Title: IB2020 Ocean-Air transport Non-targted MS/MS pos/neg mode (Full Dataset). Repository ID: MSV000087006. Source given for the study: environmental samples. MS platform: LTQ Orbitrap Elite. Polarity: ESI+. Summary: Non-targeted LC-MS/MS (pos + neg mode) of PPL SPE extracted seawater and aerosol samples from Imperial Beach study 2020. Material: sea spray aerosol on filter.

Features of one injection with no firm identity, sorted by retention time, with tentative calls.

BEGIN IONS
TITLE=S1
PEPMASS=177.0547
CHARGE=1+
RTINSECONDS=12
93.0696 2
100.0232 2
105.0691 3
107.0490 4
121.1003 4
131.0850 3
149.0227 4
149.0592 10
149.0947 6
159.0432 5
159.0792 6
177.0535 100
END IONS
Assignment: Mass differences fit H2O to 159.0432, CO to 149.0592, C2H4 to 149.0227. By mass alone: 107.0490 C7H7O+, 105.0691 C8H9+.

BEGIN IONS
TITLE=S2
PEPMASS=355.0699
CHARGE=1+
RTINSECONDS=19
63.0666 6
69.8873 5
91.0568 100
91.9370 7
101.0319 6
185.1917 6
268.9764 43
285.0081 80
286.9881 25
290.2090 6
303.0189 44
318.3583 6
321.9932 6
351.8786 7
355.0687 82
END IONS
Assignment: Likely siloxane background ion. A better scan would help confirm this. (p = 0.93)

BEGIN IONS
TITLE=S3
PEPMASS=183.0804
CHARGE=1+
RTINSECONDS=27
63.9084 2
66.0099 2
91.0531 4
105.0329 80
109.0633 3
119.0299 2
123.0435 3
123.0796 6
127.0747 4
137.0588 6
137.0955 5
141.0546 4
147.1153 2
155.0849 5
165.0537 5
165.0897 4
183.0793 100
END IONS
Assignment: Likely Benzophenone, O=C(c1ccccc1)c1ccccc1 (C13H10O, [M+H]+). Class: Benzene and substituted derivatives. (p = 0.84).
Peak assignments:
- 91.0531: C7H7+ (C6H4O lost)
- 105.0329: C7H5O+ benzoyl
- 155.0849: C12H11+ (CO lost)
- 183.0793: C13H11O+ (precursor)
Ranked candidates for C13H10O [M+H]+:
- Benzophenone, O=C(c1ccccc1)c1ccccc1: 0.84
- not listed: 0.16

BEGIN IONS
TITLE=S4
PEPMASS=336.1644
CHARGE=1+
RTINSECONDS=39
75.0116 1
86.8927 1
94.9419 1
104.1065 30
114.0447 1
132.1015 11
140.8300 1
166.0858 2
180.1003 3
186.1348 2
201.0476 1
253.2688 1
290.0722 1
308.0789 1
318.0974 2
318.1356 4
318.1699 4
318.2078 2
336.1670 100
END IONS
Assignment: Tentative formulas, best first: C14H26NO8+ (38% of fragment height). By mass alone: 132.1015 C6H14NO2+, 104.1065 C5H14NO+. Possible markers: 104.1065 (choline).

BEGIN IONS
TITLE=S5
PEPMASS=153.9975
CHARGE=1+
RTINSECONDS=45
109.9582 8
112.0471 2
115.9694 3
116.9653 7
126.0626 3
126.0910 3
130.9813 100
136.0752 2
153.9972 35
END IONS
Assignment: Likely inorganic or metal-containing ion. (p = 0.80)

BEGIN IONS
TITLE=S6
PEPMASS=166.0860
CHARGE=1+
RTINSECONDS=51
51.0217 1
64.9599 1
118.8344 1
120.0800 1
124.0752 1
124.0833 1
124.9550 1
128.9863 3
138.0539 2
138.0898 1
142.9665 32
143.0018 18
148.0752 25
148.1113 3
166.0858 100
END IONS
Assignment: Likely formula C9H11NO2 ([M+H]+, ion C9H12NO2+).

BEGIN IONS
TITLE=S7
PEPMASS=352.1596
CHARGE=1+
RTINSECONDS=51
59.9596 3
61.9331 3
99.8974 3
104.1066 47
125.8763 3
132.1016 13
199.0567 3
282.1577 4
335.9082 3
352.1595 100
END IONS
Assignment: Tentative formulas, best first: C14H26NO9+ (47% of fragment height). By mass alone: 132.1016 C6H14NO2+, 104.1066 C5H14NO+. Possible markers: 104.1066 (choline).

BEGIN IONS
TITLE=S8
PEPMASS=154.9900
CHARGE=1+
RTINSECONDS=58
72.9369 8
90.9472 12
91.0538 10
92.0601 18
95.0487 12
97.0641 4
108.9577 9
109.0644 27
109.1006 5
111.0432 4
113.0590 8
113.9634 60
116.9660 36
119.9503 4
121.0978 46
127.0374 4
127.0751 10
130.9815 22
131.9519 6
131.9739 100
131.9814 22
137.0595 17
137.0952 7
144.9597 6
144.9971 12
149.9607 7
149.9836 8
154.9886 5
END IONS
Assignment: Likely iron adduct ion: FeC4H7N2O+. (p = 0.95)

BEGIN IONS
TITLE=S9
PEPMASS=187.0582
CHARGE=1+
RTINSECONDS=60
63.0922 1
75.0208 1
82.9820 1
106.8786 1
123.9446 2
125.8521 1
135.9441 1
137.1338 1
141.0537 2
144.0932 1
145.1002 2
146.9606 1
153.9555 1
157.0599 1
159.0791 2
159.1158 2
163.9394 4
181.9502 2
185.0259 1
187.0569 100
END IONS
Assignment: Mass differences fit CH2O2 to 141.0537. By mass alone: 157.0599 C6H9N2O3+, 141.0537 C7H9O3+.

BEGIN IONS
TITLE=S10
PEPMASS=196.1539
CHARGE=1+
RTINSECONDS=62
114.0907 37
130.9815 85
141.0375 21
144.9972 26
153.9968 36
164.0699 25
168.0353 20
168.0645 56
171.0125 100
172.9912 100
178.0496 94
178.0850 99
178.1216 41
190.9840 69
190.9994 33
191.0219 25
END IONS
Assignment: No confident match or formula.

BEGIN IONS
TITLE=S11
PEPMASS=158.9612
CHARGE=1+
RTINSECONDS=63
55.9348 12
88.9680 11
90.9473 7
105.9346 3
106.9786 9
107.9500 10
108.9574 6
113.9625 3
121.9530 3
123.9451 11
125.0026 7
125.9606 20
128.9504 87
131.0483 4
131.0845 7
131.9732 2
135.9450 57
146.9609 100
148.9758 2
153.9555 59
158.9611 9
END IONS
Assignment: Likely inorganic or metal-containing ion. (p = 0.80)

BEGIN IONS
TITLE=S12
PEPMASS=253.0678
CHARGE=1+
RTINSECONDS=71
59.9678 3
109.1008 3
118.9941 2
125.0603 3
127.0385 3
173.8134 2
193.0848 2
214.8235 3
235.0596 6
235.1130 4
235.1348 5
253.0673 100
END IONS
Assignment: Tentative composition C10H14NaO6+. A better scan would help confirm this.

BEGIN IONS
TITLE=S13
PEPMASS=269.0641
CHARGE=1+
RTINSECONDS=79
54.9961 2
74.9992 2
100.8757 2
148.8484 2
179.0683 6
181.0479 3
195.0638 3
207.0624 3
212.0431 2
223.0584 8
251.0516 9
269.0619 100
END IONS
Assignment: Mass differences fit CH2O2 to 223.0584, C2H2O3 to 195.0638.

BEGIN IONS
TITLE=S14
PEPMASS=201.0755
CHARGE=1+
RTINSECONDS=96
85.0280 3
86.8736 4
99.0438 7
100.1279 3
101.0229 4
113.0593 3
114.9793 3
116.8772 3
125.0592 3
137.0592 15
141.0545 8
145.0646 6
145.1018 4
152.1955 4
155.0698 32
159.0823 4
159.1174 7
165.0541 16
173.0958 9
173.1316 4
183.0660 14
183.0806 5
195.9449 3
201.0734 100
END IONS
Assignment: Tentative formulas, best first: C9H13O5+ (44% of fragment height). The first would be C9H12O5 as [M+H]+. Assuming C9H13O5+: peaks explained: 165.0541 C9H9O3+, 155.0698 C8H11O3+, 141.0545 C7H9O3+, 137.0592 C8H9O2+, 125.0592 C7H9O2+, 113.0593 C6H9O2+, 101.0229 C4H5O3+, 99.0438 C5H7O2+, 85.0280 C4H5O2+. Mass differences fit 2 H2O to 165.0541, CH2O2 to 155.0698, C2H4O2 to 141.0545, CH2O2 + H2O to 137.0592.

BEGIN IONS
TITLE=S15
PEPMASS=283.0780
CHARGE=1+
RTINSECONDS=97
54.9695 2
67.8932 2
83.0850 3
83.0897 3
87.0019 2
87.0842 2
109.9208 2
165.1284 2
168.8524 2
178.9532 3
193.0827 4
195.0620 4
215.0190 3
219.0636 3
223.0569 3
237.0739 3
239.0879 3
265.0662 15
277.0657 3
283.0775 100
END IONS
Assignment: Tentative composition C11H16NaO7+.

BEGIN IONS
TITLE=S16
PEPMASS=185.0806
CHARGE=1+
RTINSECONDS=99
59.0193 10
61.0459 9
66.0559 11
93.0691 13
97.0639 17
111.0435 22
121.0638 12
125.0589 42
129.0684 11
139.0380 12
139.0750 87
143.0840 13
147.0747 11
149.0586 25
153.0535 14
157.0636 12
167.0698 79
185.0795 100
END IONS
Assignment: Likely formula C9H12O4 ([M+H]+, ion C9H13O4+). (p = 0.83).
Peak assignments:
- 93.0691: C7H9+ (C2H4O4 lost)
- 97.0639: C6H9O+ (C3H4O3 lost)
- 111.0435: C6H7O2+ (C3H6O2 lost)
- 121.0638: C8H9O+ (CH2O2 + H2O lost)
- 125.0589: C7H9O2+ (C2H4O2 lost)
- 139.0380: C7H7O3+ (C2H6O lost)
- 139.0750: C8H11O2+ (CH2O2 lost)
- 149.0586: C9H9O2+ (2 H2O lost)
- 153.0535: C8H9O3+ (CH4O lost)
- 167.0698: C9H11O3+ (H2O lost)
- 185.0795: C9H13O4+ (precursor)

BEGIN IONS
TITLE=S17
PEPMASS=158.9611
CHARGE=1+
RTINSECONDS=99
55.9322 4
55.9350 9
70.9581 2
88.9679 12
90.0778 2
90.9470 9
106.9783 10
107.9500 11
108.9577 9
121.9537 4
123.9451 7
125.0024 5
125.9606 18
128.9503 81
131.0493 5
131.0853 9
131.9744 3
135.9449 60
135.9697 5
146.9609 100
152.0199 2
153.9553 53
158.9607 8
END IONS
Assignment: Likely inorganic or metal-containing ion. (p = 0.80)

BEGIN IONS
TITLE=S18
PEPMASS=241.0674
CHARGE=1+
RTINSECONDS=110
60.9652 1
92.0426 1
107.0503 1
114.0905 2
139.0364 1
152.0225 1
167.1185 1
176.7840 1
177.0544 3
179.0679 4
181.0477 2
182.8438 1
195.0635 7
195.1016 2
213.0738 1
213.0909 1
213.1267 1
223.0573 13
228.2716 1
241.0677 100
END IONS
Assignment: Likely formula C9H14O6 ([M+Na]+, ion C9H14NaO6+). (p = 0.73).
Peak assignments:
- 139.0364: C5H8NaO3+ (C4H6O3 lost)
- 179.0679: C8H12NaO3+ (CH2O3 lost)
- 223.0573: C9H12NaO5+ (H2O lost)
- 241.0677: C9H14NaO6+ (precursor)
Ranked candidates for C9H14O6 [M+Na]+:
- O=C(O)C1(O)C=C(CCO)C(O)C(O)C1: 0.19
- not listed: 0.81

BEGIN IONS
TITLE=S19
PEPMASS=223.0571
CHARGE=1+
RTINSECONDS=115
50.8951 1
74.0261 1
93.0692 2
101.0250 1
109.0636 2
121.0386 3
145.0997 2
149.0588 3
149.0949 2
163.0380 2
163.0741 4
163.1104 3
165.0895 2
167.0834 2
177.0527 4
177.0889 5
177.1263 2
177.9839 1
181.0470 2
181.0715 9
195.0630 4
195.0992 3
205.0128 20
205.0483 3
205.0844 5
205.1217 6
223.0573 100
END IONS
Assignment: The ion is C9H12NaO5+. Another ion of the same compound would help confirm this.
